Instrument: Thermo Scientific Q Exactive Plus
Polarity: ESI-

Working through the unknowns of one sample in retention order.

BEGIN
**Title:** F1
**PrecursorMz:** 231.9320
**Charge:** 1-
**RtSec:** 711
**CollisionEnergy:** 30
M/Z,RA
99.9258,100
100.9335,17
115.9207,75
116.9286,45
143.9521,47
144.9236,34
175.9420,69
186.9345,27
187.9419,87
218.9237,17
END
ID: Likely inorganic or metal-containing ion. Confidence 0.80.

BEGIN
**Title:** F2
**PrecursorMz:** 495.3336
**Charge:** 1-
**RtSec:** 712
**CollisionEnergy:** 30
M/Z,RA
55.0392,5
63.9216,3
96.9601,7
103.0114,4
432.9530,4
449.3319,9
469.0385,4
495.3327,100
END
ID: Ion formula probably C28H47O7-.

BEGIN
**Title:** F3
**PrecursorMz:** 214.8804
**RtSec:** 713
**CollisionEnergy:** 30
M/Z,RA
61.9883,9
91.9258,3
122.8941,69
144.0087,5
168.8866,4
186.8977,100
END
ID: Likely inorganic or metal-containing ion. Confidence 0.80.

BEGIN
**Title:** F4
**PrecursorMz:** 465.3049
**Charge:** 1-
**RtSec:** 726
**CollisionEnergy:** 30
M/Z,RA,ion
73.0295,15,C3H5O2-
96.9600,62,HO4S-
128.1435,1,
196.8026,1,
368.8215,1,
421.2937,2,
465.3065,100,precursor
END
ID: Likely cholesterol sulfate, CC(C)CCCC(C)C1CCC2C3CC=C4CC(OS(=O)(=O)O)CCC4(C)C3CCC12C or a close isomer (C27H46O4S, [M-H]-). Likely class: Steroids and steroid derivatives. Confidence 0.82.
Possible structures for C27H46O4S [M-H]- (probability): 0.42 cholesterol sulfate, CC(C)CCCC(C)C1CCC2C3CC=C4CC(OS(=O)(=O)O)CCC4(C)C3CCC12C; 0.04 CC(CCC(C)(C)C)C1CCC2C3CC=C4CC(OS(=O)(=O)O)CCC4(C)C3CCC12C; 0.03 CC(C)CCCC(C)C1CC2C3CC=C4CC(OS(=O)(=O)O)CCC4(C)C3CCC2(C)C1; 0.03 CC(C)CCCC(C)C1CCC2C3CC=C4CCCC(OS(=O)(=O)O)C4(C)C3CCC12C; 0.48 other

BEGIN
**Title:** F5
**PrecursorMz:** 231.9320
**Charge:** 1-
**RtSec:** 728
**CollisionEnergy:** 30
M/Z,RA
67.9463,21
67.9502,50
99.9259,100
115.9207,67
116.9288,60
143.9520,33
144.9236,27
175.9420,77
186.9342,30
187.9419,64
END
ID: Likely inorganic or metal-containing ion. Confidence 0.80.

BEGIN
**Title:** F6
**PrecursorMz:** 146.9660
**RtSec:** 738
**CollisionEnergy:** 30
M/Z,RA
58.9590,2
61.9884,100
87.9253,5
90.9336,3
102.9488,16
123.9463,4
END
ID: Likely inorganic or metal-containing ion. A better scan would help confirm this. Confidence 0.78.

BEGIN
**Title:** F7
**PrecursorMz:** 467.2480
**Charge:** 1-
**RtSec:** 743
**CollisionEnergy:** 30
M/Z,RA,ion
51.9187,5,
96.9601,33,HO4S-
98.9558,2,
120.0821,1,
152.9961,1,
273.1724,1,
342.0422,1,
423.2556,1,
423.3127,3,
467.2473,100,precursor
END
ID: Likely formula C25H40O6S ([M-H]-, ion C25H39O6S-). Confidence 0.81.
Possible structures for C25H40O6S [M-H]- (probability): 0.21 halisulfate 9, CC1CCC2C(=CCCC2(C)C)C1(C)CCC(CCCC1=CC(=O)OC1)COS(=O)(=O)O; 0.04 CC1CCC2C(=CCCC2(C)C)C1(C)CCC(CCCC1=CCOC1=O)COS(=O)(=O)O; 0.75 other

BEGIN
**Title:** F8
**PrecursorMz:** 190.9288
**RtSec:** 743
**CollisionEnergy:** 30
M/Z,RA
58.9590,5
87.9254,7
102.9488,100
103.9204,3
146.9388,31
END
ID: Likely inorganic or metal-containing ion. Confidence 0.80.

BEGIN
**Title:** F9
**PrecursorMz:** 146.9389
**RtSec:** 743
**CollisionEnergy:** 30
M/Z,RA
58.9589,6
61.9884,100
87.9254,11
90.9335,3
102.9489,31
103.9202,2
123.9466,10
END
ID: Likely inorganic or metal-containing ion. Confidence 0.80. The spectrum may be mixed.

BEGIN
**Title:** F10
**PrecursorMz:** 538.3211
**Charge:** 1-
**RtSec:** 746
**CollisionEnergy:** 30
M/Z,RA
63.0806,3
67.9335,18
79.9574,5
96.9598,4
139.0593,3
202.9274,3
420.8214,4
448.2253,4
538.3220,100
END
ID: Ion formula probably C29H48NO6S-.

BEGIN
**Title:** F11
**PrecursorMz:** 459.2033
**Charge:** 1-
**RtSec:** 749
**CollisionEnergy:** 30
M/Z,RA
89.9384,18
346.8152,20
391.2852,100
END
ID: Ion formula probably C25H31O8-.

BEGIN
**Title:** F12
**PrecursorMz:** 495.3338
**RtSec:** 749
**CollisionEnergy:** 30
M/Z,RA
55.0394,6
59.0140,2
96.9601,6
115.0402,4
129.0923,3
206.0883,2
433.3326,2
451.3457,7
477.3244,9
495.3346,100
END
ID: Ion formula probably C28H47O7-. A better scan would help confirm this.

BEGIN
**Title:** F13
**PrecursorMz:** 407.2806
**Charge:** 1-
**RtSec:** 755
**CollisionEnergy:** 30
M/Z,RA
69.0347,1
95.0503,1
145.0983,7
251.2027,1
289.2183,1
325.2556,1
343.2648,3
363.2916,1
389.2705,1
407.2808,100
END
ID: The ion is C24H39O5-.

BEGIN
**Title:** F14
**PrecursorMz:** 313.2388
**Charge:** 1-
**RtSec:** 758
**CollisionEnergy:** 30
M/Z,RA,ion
99.0818,3,C6H11O-
121.0292,9,C7H5O2- (C11H28O2 lost)
129.0914,4,C7H13O2- (C11H20O2 lost)
181.1231,2,C11H17O2- (C7H16O2 lost)
183.1387,10,C11H19O2- (C7H14O2 lost)
230.2350,3,
295.2281,7,C18H31O3- (H2O lost)
303.9887,2,
313.2386,100,precursor
END
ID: A weak lead: FA 18:1;O2, C18H34O4, [M-H]-. Confidence 0.56.

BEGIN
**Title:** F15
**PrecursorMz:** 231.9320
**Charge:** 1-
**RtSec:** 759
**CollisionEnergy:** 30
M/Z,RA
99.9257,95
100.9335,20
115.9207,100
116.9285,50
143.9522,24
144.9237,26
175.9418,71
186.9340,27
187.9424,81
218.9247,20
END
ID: Likely inorganic or metal-containing ion. Confidence 0.80.

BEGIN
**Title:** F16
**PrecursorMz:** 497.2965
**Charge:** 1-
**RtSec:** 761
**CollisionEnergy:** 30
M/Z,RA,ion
66.0433,2,
76.9231,2,
96.9600,54,HO4S-
479.3347,4,
497.2941,100,precursor
END
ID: Ion formula probably C27H45O6S-. A better scan would help confirm this. Confidence 0.74.
Possible structures for C27H46O6S [M-H]- (probability): 0.05 CC(C)CCCC(CO)C1CCC2C3CC=C4C(O)C(OS(=O)(=O)O)CCC4(C)C3CCC12C; 0.04 CC(C)C(CCC(C)C1CCC2C3C(O)CC4CC(=O)CCC4(C)C3CCC12C)OS(=O)(=O)O (in silico); 0.03 CC(C)CCCC(COS(=O)(=O)O)C1CCC2C3CC=C4C(O)C(O)CCC4(C)C3CCC12C; 0.88 other

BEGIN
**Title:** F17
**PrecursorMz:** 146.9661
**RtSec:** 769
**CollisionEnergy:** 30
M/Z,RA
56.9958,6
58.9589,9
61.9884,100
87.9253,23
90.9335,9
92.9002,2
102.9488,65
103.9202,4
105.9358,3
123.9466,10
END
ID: Likely inorganic or metal-containing ion. Confidence 0.80. The spectrum may be mixed.

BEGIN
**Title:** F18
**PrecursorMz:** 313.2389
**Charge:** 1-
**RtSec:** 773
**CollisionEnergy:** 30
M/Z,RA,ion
84.0530,3,
108.1324,2,
129.0921,3,C7H13O2- (C11H20O2 lost)
171.1016,3,
183.1393,6,C11H19O2- (C7H14O2 lost)
201.1132,22,C10H17O4- (C8H16 lost)
281.1016,3,
295.2272,10,C18H31O3- (H2O lost)
302.7114,3,
313.2385,100,precursor
END
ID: Likely formula C18H34O4 ([M-H]-, ion C18H33O4-). Likely class: Fatty Acyls. Confidence 0.94.

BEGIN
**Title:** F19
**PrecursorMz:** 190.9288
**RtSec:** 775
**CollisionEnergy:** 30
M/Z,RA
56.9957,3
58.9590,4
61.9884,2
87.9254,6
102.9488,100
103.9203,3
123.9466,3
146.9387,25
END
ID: Likely inorganic or metal-containing ion. Confidence 0.80.

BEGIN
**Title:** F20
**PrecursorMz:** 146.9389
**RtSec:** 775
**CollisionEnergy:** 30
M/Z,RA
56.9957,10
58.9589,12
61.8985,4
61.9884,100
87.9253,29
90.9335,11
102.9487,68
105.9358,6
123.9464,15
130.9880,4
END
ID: Likely inorganic or metal-containing ion. Confidence 0.80.

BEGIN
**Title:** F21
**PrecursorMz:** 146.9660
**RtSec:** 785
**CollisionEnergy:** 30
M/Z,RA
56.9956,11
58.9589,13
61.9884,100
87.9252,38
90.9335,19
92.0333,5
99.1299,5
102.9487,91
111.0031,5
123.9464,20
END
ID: Likely inorganic or metal-containing ion. Confidence 0.80. The spectrum may be mixed.

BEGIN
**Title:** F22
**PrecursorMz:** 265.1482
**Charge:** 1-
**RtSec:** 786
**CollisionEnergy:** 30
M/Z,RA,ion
78.9590,2,
96.9601,45,HO4S- (C12H24 lost)
195.0145,1,
213.8250,1,
265.1480,100,precursor
END
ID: Likely formula C12H26O4S ([M-H]-, ion C12H25O4S-). Confidence 0.80.
Possible structures for C12H26O4S [M-H]- (probability): 0.30 Dodecyl sulfate, CCCCCCCCCCCCOS(=O)(=O)O; 0.04 dodecan-5-yl hydrogen sulfate, CCCCCCCC(CCCC)OS(=O)(=O)O; 0.04 2-butyloctyl hydrogen sulfate, CCCCCCC(CCCC)COS(=O)(=O)O; 0.04 dodecan-4-yl hydrogen sulfate, CCCCCCCCC(CCC)OS(=O)(=O)O; 0.58 other

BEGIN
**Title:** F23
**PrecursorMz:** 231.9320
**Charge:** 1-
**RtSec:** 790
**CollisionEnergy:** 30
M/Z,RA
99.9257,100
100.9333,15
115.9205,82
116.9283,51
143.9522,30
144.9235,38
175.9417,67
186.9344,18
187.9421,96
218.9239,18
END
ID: Likely inorganic or metal-containing ion. Confidence 0.80.

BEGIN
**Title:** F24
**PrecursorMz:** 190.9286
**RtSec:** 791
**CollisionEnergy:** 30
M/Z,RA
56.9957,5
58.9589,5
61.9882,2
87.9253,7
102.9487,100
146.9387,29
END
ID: Likely inorganic or metal-containing ion. Confidence 0.80.

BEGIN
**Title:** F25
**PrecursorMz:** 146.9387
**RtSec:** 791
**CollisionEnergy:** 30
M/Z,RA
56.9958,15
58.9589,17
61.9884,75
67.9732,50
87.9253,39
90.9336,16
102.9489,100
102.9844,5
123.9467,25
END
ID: Likely inorganic or metal-containing ion. Confidence 0.80.

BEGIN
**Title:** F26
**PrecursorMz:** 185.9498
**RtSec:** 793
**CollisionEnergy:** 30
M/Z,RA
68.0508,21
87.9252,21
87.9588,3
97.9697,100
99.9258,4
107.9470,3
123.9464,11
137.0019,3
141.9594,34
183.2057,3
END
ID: Likely inorganic or metal-containing ion. Confidence 0.80.

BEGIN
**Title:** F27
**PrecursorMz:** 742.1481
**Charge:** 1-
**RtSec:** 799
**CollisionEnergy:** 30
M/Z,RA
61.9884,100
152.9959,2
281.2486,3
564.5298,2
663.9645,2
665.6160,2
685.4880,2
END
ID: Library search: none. No formula scored well.

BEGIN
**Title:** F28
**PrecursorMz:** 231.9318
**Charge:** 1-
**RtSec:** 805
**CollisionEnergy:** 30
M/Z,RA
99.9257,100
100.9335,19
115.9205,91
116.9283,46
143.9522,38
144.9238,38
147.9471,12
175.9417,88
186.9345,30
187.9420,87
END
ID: Likely inorganic or metal-containing ion. Confidence 0.80.

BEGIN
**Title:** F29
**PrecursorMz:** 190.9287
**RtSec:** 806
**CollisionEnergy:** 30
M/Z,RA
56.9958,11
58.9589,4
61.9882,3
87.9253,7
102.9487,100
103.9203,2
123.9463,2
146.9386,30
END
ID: Likely inorganic or metal-containing ion. Confidence 0.80.

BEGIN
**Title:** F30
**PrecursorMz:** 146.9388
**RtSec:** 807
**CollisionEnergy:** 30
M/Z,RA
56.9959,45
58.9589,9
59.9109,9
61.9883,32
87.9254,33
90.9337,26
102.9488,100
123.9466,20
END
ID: Likely inorganic or metal-containing ion. Confidence 0.80.
